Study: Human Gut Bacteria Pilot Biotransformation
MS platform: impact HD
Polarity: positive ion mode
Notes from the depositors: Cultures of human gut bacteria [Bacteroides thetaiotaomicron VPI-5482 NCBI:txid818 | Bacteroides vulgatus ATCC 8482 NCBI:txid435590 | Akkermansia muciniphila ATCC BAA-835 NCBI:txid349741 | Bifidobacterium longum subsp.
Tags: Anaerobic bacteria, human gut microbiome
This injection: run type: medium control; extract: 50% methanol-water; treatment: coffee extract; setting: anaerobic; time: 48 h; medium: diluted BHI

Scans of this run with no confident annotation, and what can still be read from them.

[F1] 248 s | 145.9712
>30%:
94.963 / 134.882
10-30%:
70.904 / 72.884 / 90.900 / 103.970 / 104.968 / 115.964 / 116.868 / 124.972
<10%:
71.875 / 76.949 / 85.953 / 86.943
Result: Likely inorganic or metal-containing ion.

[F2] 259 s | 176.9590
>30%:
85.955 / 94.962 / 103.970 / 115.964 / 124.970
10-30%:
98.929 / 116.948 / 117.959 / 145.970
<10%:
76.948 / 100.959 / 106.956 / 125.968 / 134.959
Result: Likely inorganic or metal-containing ion.

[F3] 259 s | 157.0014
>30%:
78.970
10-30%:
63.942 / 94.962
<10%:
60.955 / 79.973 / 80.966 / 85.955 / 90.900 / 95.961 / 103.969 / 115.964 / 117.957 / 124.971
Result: Likely inorganic or metal-containing ion.

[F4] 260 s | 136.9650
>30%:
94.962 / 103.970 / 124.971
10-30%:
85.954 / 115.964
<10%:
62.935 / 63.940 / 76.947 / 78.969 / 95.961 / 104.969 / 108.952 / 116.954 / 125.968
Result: Likely inorganic or metal-containing ion.

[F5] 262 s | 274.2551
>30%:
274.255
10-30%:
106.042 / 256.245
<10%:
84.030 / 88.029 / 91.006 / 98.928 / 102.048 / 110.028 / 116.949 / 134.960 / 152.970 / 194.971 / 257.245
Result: Neutral losses: H2O to 256.245.

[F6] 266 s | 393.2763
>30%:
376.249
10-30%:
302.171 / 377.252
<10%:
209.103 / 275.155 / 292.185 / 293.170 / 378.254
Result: Neutral losses: NH3 to 376.249. Formula candidates: C22H37N2O4+ 0.79. If right, neutral C22H36N2O4, [M+H]+.

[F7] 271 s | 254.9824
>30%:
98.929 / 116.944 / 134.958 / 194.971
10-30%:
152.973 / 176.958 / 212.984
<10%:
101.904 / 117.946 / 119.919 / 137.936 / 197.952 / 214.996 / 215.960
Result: Likely inorganic or metal-containing ion.

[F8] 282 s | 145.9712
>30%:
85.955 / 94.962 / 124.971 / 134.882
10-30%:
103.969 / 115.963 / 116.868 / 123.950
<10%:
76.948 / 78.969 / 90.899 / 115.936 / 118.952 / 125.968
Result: Likely inorganic or metal-containing ion.

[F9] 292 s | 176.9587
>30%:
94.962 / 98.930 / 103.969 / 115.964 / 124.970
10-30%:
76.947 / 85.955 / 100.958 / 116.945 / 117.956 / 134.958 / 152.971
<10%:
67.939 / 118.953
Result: Likely inorganic or metal-containing ion.

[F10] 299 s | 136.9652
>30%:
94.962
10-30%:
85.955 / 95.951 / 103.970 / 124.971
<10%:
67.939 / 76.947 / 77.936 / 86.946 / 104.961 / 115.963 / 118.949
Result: Likely inorganic or metal-containing ion.

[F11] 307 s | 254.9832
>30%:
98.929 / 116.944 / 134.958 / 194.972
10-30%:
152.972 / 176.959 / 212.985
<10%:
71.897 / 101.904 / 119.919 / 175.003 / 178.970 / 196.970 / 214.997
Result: Likely inorganic or metal-containing ion.

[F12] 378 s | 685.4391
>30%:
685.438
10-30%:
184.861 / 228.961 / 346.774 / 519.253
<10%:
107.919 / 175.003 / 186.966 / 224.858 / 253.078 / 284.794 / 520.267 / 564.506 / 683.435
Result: Ion formula C42H63NaO4P+; adduct and structure open. This ion alone may not settle the call.

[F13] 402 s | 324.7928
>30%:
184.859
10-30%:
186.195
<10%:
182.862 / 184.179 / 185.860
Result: Likely inorganic or metal-containing ion.

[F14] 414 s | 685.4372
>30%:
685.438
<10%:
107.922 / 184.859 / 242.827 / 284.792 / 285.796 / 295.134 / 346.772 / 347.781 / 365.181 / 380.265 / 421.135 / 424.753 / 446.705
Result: Ion formula C42H63NaO4P+; adduct and structure open. This ion alone may not settle the call.

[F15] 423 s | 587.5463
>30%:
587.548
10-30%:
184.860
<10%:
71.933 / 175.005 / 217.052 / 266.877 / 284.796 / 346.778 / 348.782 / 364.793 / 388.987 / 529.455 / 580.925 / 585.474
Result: Likely inorganic or metal-containing ion.

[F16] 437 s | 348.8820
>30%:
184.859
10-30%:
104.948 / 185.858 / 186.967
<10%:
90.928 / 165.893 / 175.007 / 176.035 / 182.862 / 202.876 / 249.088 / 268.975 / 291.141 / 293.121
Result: Likely inorganic or metal-containing ion.

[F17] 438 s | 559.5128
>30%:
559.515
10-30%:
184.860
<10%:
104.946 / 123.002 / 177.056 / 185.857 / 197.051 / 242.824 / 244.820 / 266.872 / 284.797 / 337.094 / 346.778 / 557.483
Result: Likely inorganic or metal-containing ion. This scan alone may not settle the call.

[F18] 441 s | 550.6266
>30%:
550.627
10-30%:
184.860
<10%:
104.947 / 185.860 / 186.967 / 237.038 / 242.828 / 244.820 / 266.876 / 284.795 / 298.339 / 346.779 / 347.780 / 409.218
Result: Likely inorganic or metal-containing ion.

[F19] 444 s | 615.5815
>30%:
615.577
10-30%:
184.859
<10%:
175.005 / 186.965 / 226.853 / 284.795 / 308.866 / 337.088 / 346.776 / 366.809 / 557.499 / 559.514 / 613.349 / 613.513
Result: Likely inorganic or metal-containing ion.

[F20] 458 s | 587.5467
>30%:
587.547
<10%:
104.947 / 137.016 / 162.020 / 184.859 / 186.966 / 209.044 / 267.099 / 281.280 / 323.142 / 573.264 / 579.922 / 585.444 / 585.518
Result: Likely inorganic or metal-containing ion. This scan alone may not settle the call.

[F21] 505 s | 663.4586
>30%:
439.196 / 495.264 [C30H40O4P+] / 551.328 [C34H48O4P+] / 552.330 / 607.393 [C38H56O4P+ loss of C4H8]
10-30%:
496.263 / 608.393 / 663.456 [precursor]
<10%:
383.127 / 440.203 / 497.269 / 554.335 / 609.393 / 661.367
Result: Likely Tris(2,4-di-tert-butylphenyl)phosphate, CC(C)(C)c1ccc(OP(=O)(Oc2ccc(C(C)(C)C)cc2C(C)(C)C)Oc2ccc(C(C)(C)C)cc2C(C)(C)C)c(C(C)(C)C)c1 (C42H63O4P, [M+H]+). Likely class: Organic phosphoric acids and derivatives.
Possible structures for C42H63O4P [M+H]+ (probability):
  Tris(2,4-di-tert-butylphenyl)phosphate, CC(C)(C)c1ccc(OP(=O)(Oc2ccc(C(C)(C)C)cc2C(C)(C)C)Oc2ccc(C(C)(C)C)cc2C(C)(C)C)c(C(C)(C)C)c1, p=0.84
  other, p=0.16

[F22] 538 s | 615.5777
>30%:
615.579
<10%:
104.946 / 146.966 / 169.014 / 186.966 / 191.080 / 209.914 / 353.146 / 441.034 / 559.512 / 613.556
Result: Likely inorganic or metal-containing ion.

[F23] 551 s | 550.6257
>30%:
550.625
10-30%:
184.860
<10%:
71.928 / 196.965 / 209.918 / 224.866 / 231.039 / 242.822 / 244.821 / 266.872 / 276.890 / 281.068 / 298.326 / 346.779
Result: Likely inorganic or metal-containing ion.

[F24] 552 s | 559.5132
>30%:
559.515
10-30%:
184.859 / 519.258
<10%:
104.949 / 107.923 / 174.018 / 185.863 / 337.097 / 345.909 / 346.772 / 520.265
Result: Likely inorganic or metal-containing ion.

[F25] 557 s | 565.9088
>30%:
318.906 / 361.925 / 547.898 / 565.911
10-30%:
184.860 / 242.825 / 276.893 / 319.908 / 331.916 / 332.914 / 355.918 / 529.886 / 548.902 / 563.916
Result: Likely inorganic or metal-containing ion.

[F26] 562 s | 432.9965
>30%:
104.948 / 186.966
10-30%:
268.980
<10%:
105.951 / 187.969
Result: Likely inorganic or metal-containing ion.

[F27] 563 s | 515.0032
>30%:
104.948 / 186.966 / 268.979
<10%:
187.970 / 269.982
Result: Likely inorganic or metal-containing ion.

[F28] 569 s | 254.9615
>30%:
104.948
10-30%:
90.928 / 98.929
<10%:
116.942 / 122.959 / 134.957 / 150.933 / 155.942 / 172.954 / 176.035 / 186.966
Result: Likely inorganic or metal-containing ion.

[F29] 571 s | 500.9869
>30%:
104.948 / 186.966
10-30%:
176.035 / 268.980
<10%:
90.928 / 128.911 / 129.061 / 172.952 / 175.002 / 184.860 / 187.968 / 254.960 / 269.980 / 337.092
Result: Likely inorganic or metal-containing ion.
